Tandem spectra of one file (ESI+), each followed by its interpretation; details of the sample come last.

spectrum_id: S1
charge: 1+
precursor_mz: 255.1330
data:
- [148.1118, 100, "C10H14N+"]
- [175.1227, 97, "C11H15N2+ (CH4O4 lost)"]
- [84.0813, 20, "C5H10N+"]
- [255.1312, 17, "C12H19N2O4+ (precursor)"]
- [158.0962, 16, "C11H12N+ (CH7NO4 lost)"]
- [94.0656, 13, "C6H8N+"]
- [237.1224, 8]
- [176.1067, 7, "C11H14NO+ (CH5NO3 lost)"]
- [82.0656, 7, "C5H8N+"]
- [142.0476, 7]
- [219.1122, 6, "C12H15N2O2+ (2 H2O lost)"]
- [120.0809, 5, "C8H10N+"]
- [96.0811, 4, "C6H10N+"]
- [146.0960, 4, "C10H12N+"]
[M+H]+ of C12H18N2O4, probably pyrraline, NC(CCCCn1c(C=O)ccc1CO)C(=O)O. Class: Carboxylic acids and derivatives. Observed at 40 s.
Ranked candidates for C12H18N2O4 [M+H]+: pyrraline, NC(CCCCn1c(C=O)ccc1CO)C(=O)O, p=70% | NC(CCCCc1cc(CO)[nH]c1C=O)C(=O)O, p=4% | not listed, p=26%

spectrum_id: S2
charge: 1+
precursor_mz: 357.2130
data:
- [70.0658, 100, "C4H8N+"]
- [244.1287, 46, "C10H18N3O4+"]
- [357.2123, 41, "C16H29N4O5+ (precursor)"]
- [141.1021, 20, "C7H13N2O+"]
- [86.0969, 20, "C5H12N+"]
- [169.0968, 19, "C8H13N2O2+"]
- [211.1437, 9, "C11H19N2O2+"]
- [183.1490, 8, "C10H19N2O+"]
- [129.1020, 7, "C6H13N2O+"]
- [84.0813, 7, "C5H10N+"]
- [147.0762, 5, "C5H11N2O3+"]
- [154.0862, 3]
- [72.0815, 3]
- [98.0604, 3]
[M+H]+ of C16H28N4O5; a weak lead is Ile-Pro-Gln, CCC(C)C(N)C(=O)N1CCCC1C(=O)NC(CCC(N)=O)C(=O)O or something close to it. Observed at 37 s.
Ranked candidates for C16H28N4O5 [M+H]+: Leu-Pro-Gln, CC(C)CC(N)C(=O)N1CCCC1C(=O)NC(CCC(N)=O)C(=O)O, p=24% | Ile-Pro-Gln, CCC(C)C(N)C(=O)N1CCCC1C(=O)NC(CCC(N)=O)C(=O)O, p=15% | not listed, p=61%

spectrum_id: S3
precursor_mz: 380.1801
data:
- [120.0808, 100, "C8H10N+"]
- [72.0815, 47, "C4H10N+"]
- [219.1490, 31, "C13H19N2O+"]
- [247.1437, 20, "C14H19N2O2+"]
- [86.0970, 15, "C5H12N+"]
- [70.0658, 7, "C4H8N+"]
- [380.1828, 4, "C18H26N3O6+ (precursor)"]
- [233.1129, 3]
[M+H]+ of C18H25N3O6; a weak lead is Val-Phe-Asp, CC(C)C(N)C(=O)NC(Cc1ccccc1)C(=O)NC(CC(=O)O)C(=O)O or something close to it. Observed at 48 s.
Ranked candidates for C18H25N3O6 [M+H]+: Val-Phe-Asp, CC(C)C(N)C(=O)NC(Cc1ccccc1)C(=O)NC(CC(=O)O)C(=O)O, p=63% | not listed, p=37%

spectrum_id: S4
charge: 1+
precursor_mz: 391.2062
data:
- [355.1856, 100, "C17H27N2O6+ (2 H2O lost)"]
- [86.0969, 51, "C5H12N+"]
- [70.0658, 48, "C4H8N+"]
- [132.1017, 44, "C6H14NO2+"]
- [203.1389, 42, "C9H19N2O3+"]
- [373.1968, 31, "C17H29N2O7+ (H2O lost)"]
- [214.1069, 27, "C10H16NO4+"]
- [391.2064, 26, "C17H31N2O8+ (precursor)"]
- [81.0341, 20, "C5H5O+"]
- [196.0968, 15, "C10H14NO3+"]
- [229.1543, 13, "C11H21N2O3+"]
- [232.1172, 9, "C10H18NO5+"]
- [307.1656, 7, "C16H23N2O4+ (CH8O4 lost)"]
- [157.1326, 7]
Ion C17H31N2O8+, likely [M+H]+ of C17H30N2O8; structure open. Observed at 39 s.

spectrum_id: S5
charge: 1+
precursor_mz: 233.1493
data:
- [74.0607, 100, "C3H8NO+"]
- [86.0970, 32, "C5H12N+"]
- [132.1018, 27, "C6H14NO2+"]
- [187.1439, 21, "C9H19N2O2+ (CH2O2 lost)"]
- [233.1491, 14, "C10H21N2O4+ (precursor)"]
- [56.0503, 10, "C3H6N+"]
- [215.1386, 5, "C10H19N2O3+ (H2O lost)"]
- [101.0712, 4, "C4H9N2O+"]
- [58.0659, 4]
- [84.0449, 3]
- [142.1227, 3]
- [169.1338, 2]
Ion C10H21N2O4+, likely [M+H]+ of C10H20N2O4; structure open. Class: Carboxylic acids and derivatives. Observed at 36 s.
Ranked candidates for C10H20N2O4 [M+H]+: Threonylleucine, CC(C)CC(NC(=O)C(N)C(C)O)C(=O)O, p=30% | Thr-Ile, CCC(C)C(NC(=O)C(N)C(C)O)C(=O)O, p=10% | not listed, p=60%

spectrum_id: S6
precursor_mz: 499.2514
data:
- [147.0762, 100, "C5H11N2O3+"]
- [86.0969, 89, "C5H12N+"]
- [84.0449, 57, "C4H6NO+"]
- [130.0498, 55, "C5H8NO3+"]
- [260.1600, 37, "C11H22N3O4+"]
- [129.0658, 30, "C5H9N2O2+"]
- [240.0972, 18, "C10H14N3O4+"]
- [70.0658, 12, "C4H8N+"]
- [353.1813, 10, "C16H25N4O5+"]
- [101.0712, 8, "C4H9N2O+"]
- [212.1023, 6, "C9H14N3O3+"]
- [499.2470, 6, "C21H35N6O8+ (precursor)"]
- [195.0766, 5, "C9H11N2O3+"]
- [325.1864, 5]
Tentative composition C21H35N6O8+. This spectrum alone may not be enough to confirm it. Observed at 48 s.

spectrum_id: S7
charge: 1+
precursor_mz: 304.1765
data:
- [304.1765, 100, "C15H22N5O2+ (precursor)"]
- [245.1282, 91, "C14H17N2O2+ (CH5N3 lost)"]
- [86.0970, 55, "C5H12N+"]
- [217.1332, 35, "C13H17N2O+ (C2H5N3O lost)"]
- [132.1018, 21, "C6H14NO2+"]
- [98.0604, 19, "C5H8NO+"]
- [145.0605, 13]
- [127.0502, 13, "C5H7N2O2+"]
- [143.1176, 12, "C7H15N2O+"]
- [120.0808, 12, "C8H10N+"]
- [287.1505, 10, "C15H19N4O2+ (NH3 lost)"]
- [200.1066, 9, "C13H14NO+"]
- [173.0555, 9]
- [70.0294, 9, "C3H4NO+"]
[M+H]+ of C15H21N5O2; probably N=C(N)NCCCC1NC(=O)C(Cc2ccccc2)NC1=O or a near isomer. Class: Carboxylic acids and derivatives. Observed at 42 s.
Ranked candidates for C15H21N5O2 [M+H]+: N=C(N)NCCCC1NC(=O)C(Cc2ccccc2)NC1=O, p=71% | not listed, p=29%

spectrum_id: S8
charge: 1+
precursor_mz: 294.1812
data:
- [84.0814, 100, "C5H10N+"]
- [276.1438, 58]
- [120.0809, 39, "C8H10N+"]
- [230.1384, 31]
- [258.1333, 26]
- [86.0970, 21, "C5H12N+"]
- [294.1809, 18, "C15H24N3O3+ (precursor)"]
- [129.1021, 16, "C6H13N2O+"]
- [147.0762, 15, "C5H11N2O3+"]
- [132.1019, 13, "C6H14NO2+"]
- [130.0499, 13, "C5H8NO3+"]
- [212.1278, 10, "C11H18NO3+ (C4H6N2 lost)"]
- [88.0398, 9, "C3H6NO2+"]
- [147.1126, 7, "C6H15N2O2+"]
Ion C15H24N3O3+, likely [M+H]+ of C15H23N3O3; structure open. Observed at 29 s.
Ranked candidates for C15H23N3O3 [M+H]+: Lysylphenylalanine, NCCCCC(N)C(=O)NC(Cc1ccccc1)C(=O)O, p=47% | phenylalanyllysine, NCCCCC(NC(=O)C(N)Cc1ccccc1)C(=O)O, p=6% | not listed, p=47%

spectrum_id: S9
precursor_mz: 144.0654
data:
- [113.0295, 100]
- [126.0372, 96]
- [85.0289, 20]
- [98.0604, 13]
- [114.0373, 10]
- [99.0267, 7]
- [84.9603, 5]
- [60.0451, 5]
Composition C6H10NO3+; not identified further. A better scan would help confirm this. Observed at 27 s.

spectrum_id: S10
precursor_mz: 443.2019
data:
- [359.1596, 100, "C19H23N2O5+ (CH8O4 lost)"]
- [70.0658, 68, "C4H8N+"]
- [407.1812, 64, "C20H27N2O7+ (2 H2O lost)"]
- [244.1288, 64]
- [245.1322, 57, "C19H17+"]
- [72.0815, 57, "C4H10N+"]
- [150.0910, 45, "C9H12NO+"]
- [136.0755, 36, "C8H10NO+"]
- [425.1925, 32, "C20H29N2O8+ (H2O lost)"]
- [147.0760, 30, "C5H11N2O3+"]
- [216.1227, 25, "C10H18NO4+"]
- [443.2011, 21, "C20H31N2O9+ (precursor)"]
- [281.1481, 16]
- [71.0691, 14]
Ion C20H31N2O9+, likely [M+H]+ of C20H30N2O9; structure open. Observed at 34 s.
Ranked candidates for C20H30N2O9 [M+H]+: CC(C)C(NC(=O)C(Cc1ccc(O)cc1)NCC(=O)C(O)C(O)C(O)CO)C(=O)O (in silico), p=6% | CC(C)C(NCC1(O)OCC(O)C(O)C1O)C(=O)NC(Cc1ccc(O)cc1)C(=O)O, p=4% | not listed, p=90%

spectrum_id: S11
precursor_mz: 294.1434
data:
- [120.0808, 100, "C8H10N+"]
- [191.1175, 35, "C11H15N2O+"]
- [219.1125, 12, "C12H15N2O2+ (C2H5NO2 lost)"]
- [223.1071, 7, "C11H15N2O3+ (C3H5NO lost)"]
- [276.1441, 5]
- [230.1379, 3]
- [86.0969, 3]
- [84.0449, 3]
- [137.0791, 3]
- [258.1336, 3]
- [70.0658, 2]
[M+H]+ of C14H19N3O4; probably Phe-Ala-Gly, CC(NC(=O)C(N)Cc1ccccc1)C(=O)NCC(=O)O or a near isomer. Observed at 44 s.
Ranked candidates for C14H19N3O4 [M+H]+: Phe-Ala-Gly, CC(NC(=O)C(N)Cc1ccccc1)C(=O)NCC(=O)O, p=75% | not listed, p=25%

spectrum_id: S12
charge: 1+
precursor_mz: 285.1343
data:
- [285.1339, 100, "C15H17N4O2+ (precursor)"]
- [110.0714, 82, "C5H8N3+"]
- [212.1178, 24, "C13H14N3+ (C2H3NO2 lost)"]
- [120.0808, 21, "C8H10N+"]
- [257.1387, 13]
- [166.0608, 13, "C7H8N3O2+"]
- [82.0531, 8]
- [268.1071, 6, "C15H14N3O2+ (NH3 lost)"]
- [83.0610, 6, "C4H7N2+"]
- [138.0659, 3]
- [95.0609, 2]
- [240.1120, 2]
- [81.0450, 2]
[M+H]+ of C15H16N4O2; probably CYCLO(-HIS-PHE), O=C1NC(Cc2cnc[nH]2)C(=O)NC1Cc1ccccc1 or a near isomer. Class: Carboxylic acids and derivatives. Observed at 42 s.
Ranked candidates: CYCLO(-HIS-PHE), O=C1NC(Cc2cnc[nH]2)C(=O)NC1Cc1ccccc1 as [M+H]+, p=71% | Phe-his, NC(Cc1ccccc1)C(=O)NC(Cc1cnc[nH]1)C(=O)O as [M+H-H2O]+, p=9% | not listed, p=20%

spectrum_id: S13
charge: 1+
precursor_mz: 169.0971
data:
- [169.0969, 100, "C8H13N2O2+ (precursor)"]
- [70.0658, 65, "C4H8N+ pyrrolinium (proline/pyrrolidine immonium)"]
- [98.0604, 24, "C5H8NO+ (C3H5NO lost)"]
- [141.1021, 7, "C7H13N2O+ (CO lost)"]
- [72.0451, 6, "C3H6NO+ (C5H7NO lost)"]
- [96.0813, 3, "C6H10N+ (C2H3NO2 lost)"]
- [151.0866, 2]
- [121.0840, 2]
[M+H]+ of C8H12N2O2, probably Cyclo(-Ala-Pro), CC1N=C(O)C2CCCN2C1=O. Observed at 30 s.
Ranked candidates for C8H12N2O2 [M+H]+: Cyclo(-Ala-Pro), CC1N=C(O)C2CCCN2C1=O, p=71% | not listed, p=29%

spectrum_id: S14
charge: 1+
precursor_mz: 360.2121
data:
- [86.0970, 100, "C5H12N+"]
- [199.1802, 22, "C11H23N2O+"]
- [227.1750, 17, "C12H23N2O2+"]
- [247.1279, 5]
- [69.0705, 4]
- [72.0815, 4]
- [360.2128, 4, "C16H30N3O6+ (precursor)"]
- [84.0812, 3]
- [132.1018, 2]
Ion C16H30N3O6+, likely [M+H]+ of C16H29N3O6; structure open. Observed at 46 s.
Ranked candidates for C16H29N3O6 [M+H]+: Ile-Ile-Asp, CCC(C)C(N)C(=O)NC(C(=O)NC(CC(=O)O)C(=O)O)C(C)CC, p=11% | Ile-Leu-Asp, CCC(C)C(N)C(=O)NC(CC(C)C)C(=O)NC(CC(=O)O)C(=O)O, p=9% | Leu-Ile-Asp, CCC(C)C(NC(=O)C(N)CC(C)C)C(=O)NC(CC(=O)O)C(=O)O, p=8% | Leu-Leu-Asp, CC(C)CC(N)C(=O)NC(CC(C)C)C(=O)NC(CC(=O)O)C(=O)O, p=6% | not listed, p=66%

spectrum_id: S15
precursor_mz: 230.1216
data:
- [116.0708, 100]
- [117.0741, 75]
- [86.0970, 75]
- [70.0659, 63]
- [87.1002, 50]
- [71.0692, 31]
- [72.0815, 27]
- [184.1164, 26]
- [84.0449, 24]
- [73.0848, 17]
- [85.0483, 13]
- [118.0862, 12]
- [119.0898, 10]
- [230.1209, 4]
Ion C10H17N2O4+, likely [M+H]+ of C10H16N2O4; structure open. The selected precursor is its M+1 isotope peak. Observed at 46 s.

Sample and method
Organism: Solanum tuberosum
Instrument: Orbitrap
Extract: methanol with 1% acetic acid
Material: tuber skin (periderm)
